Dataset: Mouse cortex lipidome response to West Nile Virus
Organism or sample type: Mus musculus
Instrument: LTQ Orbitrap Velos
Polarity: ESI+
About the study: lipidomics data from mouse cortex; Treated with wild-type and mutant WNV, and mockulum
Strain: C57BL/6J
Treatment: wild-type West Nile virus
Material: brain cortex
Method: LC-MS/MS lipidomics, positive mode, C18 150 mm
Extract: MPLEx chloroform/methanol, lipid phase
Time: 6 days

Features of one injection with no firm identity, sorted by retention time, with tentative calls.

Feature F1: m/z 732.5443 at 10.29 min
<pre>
(99.0804) 57 C6H11O+
(115.0751) 236 C6H11O2+
(117.0907) 1000 C6H13O2+
(175.1323) 313 C9H19O3+
(184.0732) 65
(233.1740) 82 C12H25O4+
</pre>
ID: [M+NH4]+ of C36H74O13, probably PPG (12), CC(O)COC(C)COC(C)COC(C)COC(C)COC(C)COC(C)COC(C)COC(C)COC(C)COC(C)COC(C)CO. Likely class: Organooxygen compounds.
Candidates for C36H74O13 [M+NH4]+, with the chance of each: PPG (12), CC(O)COC(C)COC(C)COC(C)COC(C)COC(C)COC(C)COC(C)COC(C)COC(C)COC(C)COC(C)CO: 89%; not listed: 11%

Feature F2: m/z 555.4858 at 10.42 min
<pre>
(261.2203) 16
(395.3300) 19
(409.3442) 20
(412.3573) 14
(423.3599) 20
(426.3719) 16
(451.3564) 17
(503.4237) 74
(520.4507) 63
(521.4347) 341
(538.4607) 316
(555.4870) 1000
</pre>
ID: Best ion formula, uncertain: C36H63N2O2+. This scan alone may not settle the call.

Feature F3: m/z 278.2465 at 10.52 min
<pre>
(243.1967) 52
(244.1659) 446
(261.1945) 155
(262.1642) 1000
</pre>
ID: The ion is C18H32NO+. This scan alone may not settle the call. Much of the strong signal is not assigned to this ion.

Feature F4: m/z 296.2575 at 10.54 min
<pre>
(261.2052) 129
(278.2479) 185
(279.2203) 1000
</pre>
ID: The ion is C18H34NO2+. This scan alone may not settle the call.

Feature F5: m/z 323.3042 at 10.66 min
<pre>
(95.0853) 262 C7H11+
(109.1009) 176 C8H13+
(121.1008) 151 C9H13+
(123.1165) 148 C9H15+
(135.1164) 138 C10H15+
(149.1321) 151 C11H17+
(163.1476) 240 C12H19+
(173.1319) 137 C13H17+
(177.1632) 192 C13H21+
(233.2256) 145 C17H29+ (C3H10N2O lost)
(243.2099) 491
(261.2203) 1000
(278.2469) 389 C18H32NO+ (C2H7N lost)
(323.3039) 250 precursor
</pre>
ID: Best ion formula, uncertain: C20H39N2O+. This ion alone may not settle the call.

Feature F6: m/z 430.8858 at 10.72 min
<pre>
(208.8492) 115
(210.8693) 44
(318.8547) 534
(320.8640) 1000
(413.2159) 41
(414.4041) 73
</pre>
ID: Likely inorganic or metal-containing ion. This scan alone may not settle the call.

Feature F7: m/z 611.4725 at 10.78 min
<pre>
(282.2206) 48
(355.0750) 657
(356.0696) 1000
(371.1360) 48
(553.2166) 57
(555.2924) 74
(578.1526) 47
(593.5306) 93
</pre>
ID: Likely siloxane background ion. This scan alone may not settle the call.

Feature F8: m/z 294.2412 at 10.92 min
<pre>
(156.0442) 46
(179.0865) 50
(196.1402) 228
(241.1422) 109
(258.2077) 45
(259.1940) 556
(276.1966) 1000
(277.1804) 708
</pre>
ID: The ion is C18H32NO2+. This scan alone may not settle the call. Much of the strong signal is not assigned to this ion.

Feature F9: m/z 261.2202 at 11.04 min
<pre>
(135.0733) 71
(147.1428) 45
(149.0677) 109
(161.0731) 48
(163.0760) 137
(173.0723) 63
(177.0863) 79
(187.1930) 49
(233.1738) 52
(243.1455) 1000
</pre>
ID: Best ion formula, uncertain: C18H29O+. This scan alone may not settle the call. Much of the strong signal is not assigned to this ion.

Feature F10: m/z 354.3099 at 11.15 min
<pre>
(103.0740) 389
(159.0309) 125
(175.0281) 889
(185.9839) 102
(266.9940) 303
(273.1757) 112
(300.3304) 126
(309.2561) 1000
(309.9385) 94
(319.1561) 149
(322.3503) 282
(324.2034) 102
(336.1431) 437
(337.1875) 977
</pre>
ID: Best ion formula, uncertain: C20H40N3O2+. This scan alone may not settle the call.

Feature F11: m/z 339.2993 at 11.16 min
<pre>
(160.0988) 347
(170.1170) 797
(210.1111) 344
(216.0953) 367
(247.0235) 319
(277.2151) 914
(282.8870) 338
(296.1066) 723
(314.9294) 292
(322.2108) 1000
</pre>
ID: Best ion formula, uncertain: C20H39N2O2+. This scan alone may not settle the call.

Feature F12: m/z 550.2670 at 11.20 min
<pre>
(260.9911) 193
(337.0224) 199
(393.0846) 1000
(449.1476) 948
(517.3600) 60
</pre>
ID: Formula candidates: C25H46NO8P2+ 0.81. If right, neutral C25H45NO8P2, [M+H]+. Assuming C25H46NO8P2+: fragment formulas: 449.1476 C19H31O8P2+, 393.0846 C15H23O8P2+, 337.0224 C11H15O8P2+, 260.9911 C5H11O8P2+.

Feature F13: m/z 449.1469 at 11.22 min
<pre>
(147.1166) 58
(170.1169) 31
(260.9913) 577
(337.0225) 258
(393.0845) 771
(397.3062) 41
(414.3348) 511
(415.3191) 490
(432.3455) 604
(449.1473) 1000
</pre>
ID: Losses from the precursor: C4H8 to 393.0845. By mass alone: 147.1166 C11H15+.

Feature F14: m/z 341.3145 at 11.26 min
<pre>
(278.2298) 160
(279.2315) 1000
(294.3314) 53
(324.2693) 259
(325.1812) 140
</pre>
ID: Best ion formula, uncertain: C20H41N2O2+. Much of the strong signal is not assigned to this ion.

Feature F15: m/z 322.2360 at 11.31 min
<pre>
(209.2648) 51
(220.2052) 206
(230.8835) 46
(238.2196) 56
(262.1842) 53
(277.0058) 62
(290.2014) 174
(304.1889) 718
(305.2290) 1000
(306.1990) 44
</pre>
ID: Best ion formula, uncertain: C19H32NO3+. Much of the strong signal is not assigned to this ion.

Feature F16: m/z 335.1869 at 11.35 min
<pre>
(179.0616) 102 C11H12Cl+
(184.1114) 45 C13H14N+
(191.0613) 40 C12H12Cl+
(191.1425) 61 C13H19O+
(196.1689) 418 C12H22NO+
(206.0725) 186 C12H13ClN+
(208.0879) 125 C12H15ClN+
(220.0880) 50 C13H15ClN+
(234.1037) 116 C14H17ClN+
(252.1143) 736 C14H19ClNO+ (C5H9N lost)
(282.1851) 34
(317.1771) 375 C19H26ClN2+ (H2O lost)
(318.1610) 582 C19H25ClNO+ (NH3 lost)
(335.1878) 1000 precursor
</pre>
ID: Likely formula C19H27ClN2O ([M+H]+, ion C19H28ClN2O+).

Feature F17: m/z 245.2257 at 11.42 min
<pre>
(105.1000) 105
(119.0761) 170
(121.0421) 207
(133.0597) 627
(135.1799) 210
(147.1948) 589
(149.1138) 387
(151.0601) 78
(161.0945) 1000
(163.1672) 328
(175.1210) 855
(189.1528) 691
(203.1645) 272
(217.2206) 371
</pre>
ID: The ion is C18H29+. This scan alone may not settle the call. Much of the strong signal is not assigned to this ion.

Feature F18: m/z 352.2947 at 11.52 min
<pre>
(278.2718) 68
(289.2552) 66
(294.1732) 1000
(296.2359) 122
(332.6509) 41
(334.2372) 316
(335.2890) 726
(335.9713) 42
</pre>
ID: Best ion formula, uncertain: C20H38N3O2+. This scan alone may not settle the call. Much of the strong signal is not assigned to this ion.

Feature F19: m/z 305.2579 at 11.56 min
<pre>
(91.0541) 75 C7H7+
(92.0574) 6
(166.1587) 12 C11H20N+
(170.0960) 11
(206.0726) 47
(212.2366) 98 C14H30N+ (C5H3NO lost)
(213.2400) 22
(222.1037) 75
(235.1686) 22
(288.1508) 65
(288.1960) 6
(288.2316) 138 C19H30NO+ (NH3 lost)
(305.2582) 1000 precursor
</pre>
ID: The ion is C19H33N2O+. This scan alone may not settle the call.

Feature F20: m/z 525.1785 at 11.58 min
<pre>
(147.1163) 76 C11H15+
(239.0459) 68 C11H12O4P+
(337.0226) 636 C11H15O8P2+
(413.0536) 381 C17H19O8P2+
(469.1157) 1000 C21H27O8P2+ (C4H8 lost)
(525.1786) 484 precursor
</pre>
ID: Best ion formula, uncertain: C25H35O8P2+.
Candidates for C25H34O8P2 [M+H]+, with the chance of each: CC(C)(C)c1ccc(OP2(=O)OCC3(COP(=O)(Oc4ccccc4)OC3)CO2)c(C(C)(C)C)c1 (in silico): 13%; not listed: 87%

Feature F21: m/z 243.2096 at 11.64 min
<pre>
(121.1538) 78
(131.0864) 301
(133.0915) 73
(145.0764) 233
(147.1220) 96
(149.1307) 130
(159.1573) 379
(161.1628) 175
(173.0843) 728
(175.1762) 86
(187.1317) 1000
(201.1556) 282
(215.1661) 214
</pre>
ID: Best ion formula, uncertain: C18H27+. Possibly formed in the source. Much of the strong signal is not assigned to this ion.

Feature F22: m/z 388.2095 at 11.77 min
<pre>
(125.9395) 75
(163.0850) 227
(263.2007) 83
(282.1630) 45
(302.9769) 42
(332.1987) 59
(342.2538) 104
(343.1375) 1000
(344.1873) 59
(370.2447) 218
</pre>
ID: The ion is C22H30NO5+. This scan alone may not settle the call. Much of the strong signal is not assigned to this ion.

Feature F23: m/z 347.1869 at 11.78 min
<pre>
(138.9941) 76 C7H4ClO+
(192.1741) 81 C13H22N+
(206.0725) 191 C12H13ClN+
(210.1846) 48 C13H24NO+
(217.1693) 57 C14H21N2+
(218.0724) 65 C13H13ClN+
(233.0833) 366 C13H14ClN2+
(247.0988) 245 C14H16ClN2+
(248.0828) 195 C14H15ClNO+ (C6H13N lost)
(264.1141) 241 C15H19ClNO+ (C5H9N lost)
(318.1610) 62 C19H25ClNO+ (CH3N lost)
(329.1770) 201 C20H26ClN2+ (H2O lost)
(330.1610) 58 C20H25ClNO+ (NH3 lost)
(347.1875) 1000 precursor
</pre>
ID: Likely formula C20H27ClN2O ([M+H]+, ion C20H28ClN2O+).

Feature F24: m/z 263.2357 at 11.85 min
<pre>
(95.0854) 131 C7H11+
(109.1009) 129 C8H13+
(121.1009) 42 C9H13+
(123.1165) 82 C9H15+
(133.1008) 34 C10H13+
(135.1165) 39 C10H15+
(137.1320) 38 C10H17+
(147.1165) 32 C11H15+
(149.1321) 38 C11H17+
(161.1321) 34 C12H17+
(163.1476) 36 C12H19+
(175.1476) 29 C13H19+ (C5H12O lost)
(245.2256) 208 C18H29+ (H2O lost)
(263.2362) 1000 precursor
</pre>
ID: The ion is C18H31O+. Likely class: Fatty Acyls.

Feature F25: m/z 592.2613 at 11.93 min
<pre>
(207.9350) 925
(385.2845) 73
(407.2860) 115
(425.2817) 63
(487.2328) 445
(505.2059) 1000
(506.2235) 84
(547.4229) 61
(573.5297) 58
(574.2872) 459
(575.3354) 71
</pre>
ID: The ion is C28H44NNaO9P+. This scan alone may not settle the call.

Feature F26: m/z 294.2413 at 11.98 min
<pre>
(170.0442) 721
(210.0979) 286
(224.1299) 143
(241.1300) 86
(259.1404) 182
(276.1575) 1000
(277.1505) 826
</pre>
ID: The ion is C18H32NO2+. This scan alone may not settle the call. Much of the strong signal is not assigned to this ion.

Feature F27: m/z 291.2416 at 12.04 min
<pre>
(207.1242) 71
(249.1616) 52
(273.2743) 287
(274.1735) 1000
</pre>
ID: The ion is C18H31N2O+. This scan alone may not settle the call. Much of the strong signal is not assigned to this ion.

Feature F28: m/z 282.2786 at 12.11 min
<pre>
(95.0853) 36 C7H11+
(97.1010) 45 C7H13+
(109.1011) 27 C8H13+
(111.1164) 39 C8H15+
(114.0911) 47 C6H12NO+
(125.0956) 24 C8H13O+
(128.1067) 46 C7H14NO+
(135.1163) 32 C10H15+
(149.1322) 37 C11H17+
(156.1376) 24 C9H18NO+
(163.1475) 24
(247.2433) 137
(265.2536) 116
(282.2794) 1000 precursor
</pre>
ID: The ion is C18H36NO+. Likely class: Fatty Acyls.

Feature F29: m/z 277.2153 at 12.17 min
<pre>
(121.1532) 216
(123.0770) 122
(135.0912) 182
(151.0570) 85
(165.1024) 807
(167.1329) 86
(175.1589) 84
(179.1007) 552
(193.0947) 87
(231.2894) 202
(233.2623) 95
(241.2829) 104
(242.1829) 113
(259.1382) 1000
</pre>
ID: Best ion formula, uncertain: C18H29O2+. This scan alone may not settle the call. Much of the strong signal is not assigned to this ion.
